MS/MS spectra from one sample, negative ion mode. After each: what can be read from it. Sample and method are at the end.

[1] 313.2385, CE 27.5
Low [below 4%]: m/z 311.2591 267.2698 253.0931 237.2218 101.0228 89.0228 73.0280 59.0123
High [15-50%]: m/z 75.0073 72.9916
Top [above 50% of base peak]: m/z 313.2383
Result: Ion formula C18H33O4-; adduct and structure open.

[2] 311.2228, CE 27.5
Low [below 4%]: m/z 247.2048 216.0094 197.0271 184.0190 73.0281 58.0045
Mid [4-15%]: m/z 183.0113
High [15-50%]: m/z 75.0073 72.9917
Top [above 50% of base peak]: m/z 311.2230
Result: Tentative composition C18H31O4-.

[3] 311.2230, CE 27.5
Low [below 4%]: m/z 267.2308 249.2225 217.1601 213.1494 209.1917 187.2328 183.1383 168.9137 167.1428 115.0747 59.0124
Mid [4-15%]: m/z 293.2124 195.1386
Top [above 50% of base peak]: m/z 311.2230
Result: Tentative composition C18H31O4-. This spectrum alone may not be enough to confirm it. (p = 0.67).
Peak assignments: 195.1386 C12H19O2-; 209.1917 C14H25O-; 213.1494 C12H21O3- (C6H10O lost); 217.1601 C15H21O- (C3H10O3 lost); 249.2225 C17H29O- (CH2O3 lost); 293.2124 C18H29O3- (H2O lost); 311.2230 C18H31O4- precursor

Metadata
Species named by the depositors: Marchantia polymorpha
MS platform: Q Exactive
Project: Reference metabolome of Marchantia polymorpha, several tissues, redundant spectra removed
